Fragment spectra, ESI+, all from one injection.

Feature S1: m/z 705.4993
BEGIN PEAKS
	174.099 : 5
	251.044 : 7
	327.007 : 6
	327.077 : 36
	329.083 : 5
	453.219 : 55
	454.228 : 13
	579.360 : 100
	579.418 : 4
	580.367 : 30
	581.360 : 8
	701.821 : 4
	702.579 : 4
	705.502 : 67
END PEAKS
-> Ion formula probably C45H70O4P+. Confidence 0.64. Elutes at 12.1 min.
Ranked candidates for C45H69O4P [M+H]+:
  9% tris(4-nonylphenyl) phosphate, CCCCCCCCCc1ccc(OP(=O)(Oc2ccc(CCCCCCCCC)cc2)Oc2ccc(CCCCCCCCC)cc2)cc1
  4% tris(2-nonylphenyl) phosphate, CCCCCCCCCc1ccccc1OP(=O)(Oc1ccccc1CCCCCCCCC)Oc1ccccc1CCCCCCCCC
  87% other

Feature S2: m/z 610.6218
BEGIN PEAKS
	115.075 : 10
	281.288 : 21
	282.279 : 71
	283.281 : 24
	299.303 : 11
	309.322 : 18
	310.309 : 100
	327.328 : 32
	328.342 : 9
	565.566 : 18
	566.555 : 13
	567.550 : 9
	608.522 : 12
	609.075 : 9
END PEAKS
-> Mass differences fit C2H7N to 565.566. Tentative formulas, best first: C38H80N3O2+ (score 0.15, explains 42%). Elutes at 11.5 min.

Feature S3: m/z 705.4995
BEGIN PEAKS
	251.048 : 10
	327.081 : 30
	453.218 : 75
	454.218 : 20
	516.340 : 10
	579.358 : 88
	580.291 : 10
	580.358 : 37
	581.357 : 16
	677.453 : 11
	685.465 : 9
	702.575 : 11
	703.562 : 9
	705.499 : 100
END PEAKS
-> Ion formula probably C45H70O4P+. A better scan would help confirm this. Confidence 0.71. Elutes at 11.9 min.
Ranked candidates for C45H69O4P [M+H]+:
  5% tris(4-nonylphenyl) phosphate, CCCCCCCCCc1ccc(OP(=O)(Oc2ccc(CCCCCCCCC)cc2)Oc2ccc(CCCCCCCCC)cc2)cc1
  5% tris(2-nonylphenyl) phosphate, CCCCCCCCCc1ccccc1OP(=O)(Oc1ccccc1CCCCCCCCC)Oc1ccccc1CCCCCCCCC
  90% other

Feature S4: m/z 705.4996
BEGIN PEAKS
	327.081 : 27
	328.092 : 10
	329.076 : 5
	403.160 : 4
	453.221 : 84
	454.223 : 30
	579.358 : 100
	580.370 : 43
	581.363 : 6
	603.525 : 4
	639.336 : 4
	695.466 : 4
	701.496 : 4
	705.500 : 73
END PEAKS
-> Ion formula probably C45H70O4P+. Confidence 0.72. Elutes at 12.1 min.
Ranked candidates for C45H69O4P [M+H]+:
  9% tris(4-nonylphenyl) phosphate, CCCCCCCCCc1ccc(OP(=O)(Oc2ccc(CCCCCCCCC)cc2)Oc2ccc(CCCCCCCCC)cc2)cc1
  8% tris(2-nonylphenyl) phosphate, CCCCCCCCCc1ccccc1OP(=O)(Oc1ccccc1CCCCCCCCC)Oc1ccccc1CCCCCCCCC
  4% tris[2-(7-methyloctyl)phenyl] phosphate, CC(C)CCCCCCc1ccccc1OP(=O)(Oc1ccccc1CCCCCCC(C)C)Oc1ccccc1CCCCCCC(C)C
  79% other

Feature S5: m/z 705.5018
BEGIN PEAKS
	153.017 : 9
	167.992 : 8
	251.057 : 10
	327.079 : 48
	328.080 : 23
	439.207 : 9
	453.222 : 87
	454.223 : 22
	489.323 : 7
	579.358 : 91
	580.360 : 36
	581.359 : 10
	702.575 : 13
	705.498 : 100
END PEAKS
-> Ion formula probably C45H70O4P+. Confidence 0.64. Elutes at 11.9 min.
Ranked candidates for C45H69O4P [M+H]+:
  9% tris(4-nonylphenyl) phosphate, CCCCCCCCCc1ccc(OP(=O)(Oc2ccc(CCCCCCCCC)cc2)Oc2ccc(CCCCCCCCC)cc2)cc1
  4% tris(2-nonylphenyl) phosphate, CCCCCCCCCc1ccccc1OP(=O)(Oc1ccccc1CCCCCCCCC)Oc1ccccc1CCCCCCCCC
  87% other

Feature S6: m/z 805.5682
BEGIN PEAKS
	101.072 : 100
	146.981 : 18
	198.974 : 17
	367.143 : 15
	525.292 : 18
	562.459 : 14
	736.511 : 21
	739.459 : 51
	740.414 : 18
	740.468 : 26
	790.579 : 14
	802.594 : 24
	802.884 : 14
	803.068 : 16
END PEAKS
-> A weak lead: PS 36:2, C42H78NO10P, [M+NH4]+. Elutes at 11.8 min.

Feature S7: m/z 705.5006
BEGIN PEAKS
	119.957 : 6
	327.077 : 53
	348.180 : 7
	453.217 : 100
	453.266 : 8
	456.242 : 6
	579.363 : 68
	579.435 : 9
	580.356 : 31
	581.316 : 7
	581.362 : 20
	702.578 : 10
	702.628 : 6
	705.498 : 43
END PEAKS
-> Ion formula probably C45H70O4P+. A better scan would help confirm this. Confidence 0.70. Elutes at 11.9 min.
Ranked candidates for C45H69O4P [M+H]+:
  5% tris(4-nonylphenyl) phosphate, CCCCCCCCCc1ccc(OP(=O)(Oc2ccc(CCCCCCCCC)cc2)Oc2ccc(CCCCCCCCC)cc2)cc1
  5% tris(2-nonylphenyl) phosphate, CCCCCCCCCc1ccccc1OP(=O)(Oc1ccccc1CCCCCCCCC)Oc1ccccc1CCCCCCCCC
  90% other

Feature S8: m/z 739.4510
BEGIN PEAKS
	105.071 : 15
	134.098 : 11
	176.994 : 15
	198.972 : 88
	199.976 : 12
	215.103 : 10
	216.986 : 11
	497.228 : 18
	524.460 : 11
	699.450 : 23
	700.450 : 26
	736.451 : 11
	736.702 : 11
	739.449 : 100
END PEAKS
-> By mass alone: 134.098 C9H12N+, 105.071 C8H9+. Elutes at 11.0 min.

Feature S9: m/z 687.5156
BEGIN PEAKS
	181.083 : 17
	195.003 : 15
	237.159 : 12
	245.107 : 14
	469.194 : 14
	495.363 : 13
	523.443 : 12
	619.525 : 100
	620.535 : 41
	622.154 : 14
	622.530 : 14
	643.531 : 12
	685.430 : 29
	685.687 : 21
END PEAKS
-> Mass differences fit CO2 to 643.531. Elutes at 11.8 min.

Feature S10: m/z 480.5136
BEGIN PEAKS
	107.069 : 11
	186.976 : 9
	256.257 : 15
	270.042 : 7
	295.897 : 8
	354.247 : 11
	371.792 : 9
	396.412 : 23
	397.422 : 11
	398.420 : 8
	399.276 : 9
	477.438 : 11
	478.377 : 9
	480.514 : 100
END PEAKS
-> Ion formula probably C32H66NO+. A better scan would help confirm this. Elutes at 11.6 min.

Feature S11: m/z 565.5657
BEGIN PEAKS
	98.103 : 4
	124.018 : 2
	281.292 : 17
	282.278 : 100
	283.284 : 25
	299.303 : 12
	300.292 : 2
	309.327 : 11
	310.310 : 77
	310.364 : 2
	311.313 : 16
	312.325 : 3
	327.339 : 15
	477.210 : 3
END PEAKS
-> [M+H]+ of C36H72N2O2; probably N-[2-(hexadecanoylamino)ethyl]octadecanamide, CCCCCCCCCCCCCCCCCC(=O)NCCNC(=O)CCCCCCCCCCCCCCC or a near isomer. Confidence 0.72. Elutes at 11.5 min.
Ranked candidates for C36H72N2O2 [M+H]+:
  72% N-[2-(hexadecanoylamino)ethyl]octadecanamide, CCCCCCCCCCCCCCCCCC(=O)NCCNC(=O)CCCCCCCCCCCCCCC
  28% other

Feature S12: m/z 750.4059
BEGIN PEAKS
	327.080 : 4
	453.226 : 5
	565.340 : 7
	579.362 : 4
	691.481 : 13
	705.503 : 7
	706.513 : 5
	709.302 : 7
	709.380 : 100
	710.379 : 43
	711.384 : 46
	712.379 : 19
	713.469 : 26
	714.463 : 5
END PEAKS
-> Tentative formulas, best first: C39H60NO13+ (score 0.13, explains 55%). Elutes at 11.7 min.

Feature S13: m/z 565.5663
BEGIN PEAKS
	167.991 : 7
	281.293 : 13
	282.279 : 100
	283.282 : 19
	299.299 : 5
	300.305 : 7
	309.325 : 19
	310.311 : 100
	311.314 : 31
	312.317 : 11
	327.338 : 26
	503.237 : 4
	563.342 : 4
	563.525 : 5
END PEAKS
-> [M+H]+ of C36H72N2O2; probably N-[2-(hexadecanoylamino)ethyl]octadecanamide, CCCCCCCCCCCCCCCCCC(=O)NCCNC(=O)CCCCCCCCCCCCCCC or a near isomer. Confidence 0.71. Elutes at 11.5 min.
Ranked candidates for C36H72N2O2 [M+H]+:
  71% N-[2-(hexadecanoylamino)ethyl]octadecanamide, CCCCCCCCCCCCCCCCCC(=O)NCCNC(=O)CCCCCCCCCCCCCCC
  29% other

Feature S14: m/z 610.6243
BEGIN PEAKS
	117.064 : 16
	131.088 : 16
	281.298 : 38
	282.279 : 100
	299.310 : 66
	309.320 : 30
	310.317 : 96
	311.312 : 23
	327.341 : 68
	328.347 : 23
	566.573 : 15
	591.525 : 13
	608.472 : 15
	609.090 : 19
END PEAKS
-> Ion formula probably C38H80N3O2+. Some main peaks are unassigned, so the spectrum may be mixed. Elutes at 11.5 min.

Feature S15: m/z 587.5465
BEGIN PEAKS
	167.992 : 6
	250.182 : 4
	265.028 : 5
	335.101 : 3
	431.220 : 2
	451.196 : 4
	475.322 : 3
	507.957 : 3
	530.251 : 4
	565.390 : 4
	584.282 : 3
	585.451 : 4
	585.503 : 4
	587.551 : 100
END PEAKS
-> Ion formula probably C36H72N2NaO2+. This ion alone may not settle the call. Elutes at 11.4 min.

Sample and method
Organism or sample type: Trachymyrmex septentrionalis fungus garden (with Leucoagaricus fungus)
MS platform: maXis
Extract: dichloromethane-methanol 2:1
Latitude and longitude as deposited: 34.92 N, 79.35 W
Setting: North Carolina (colony collection site)
Health: healthy
Method: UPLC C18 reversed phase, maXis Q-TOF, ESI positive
Material: fungus garden
Data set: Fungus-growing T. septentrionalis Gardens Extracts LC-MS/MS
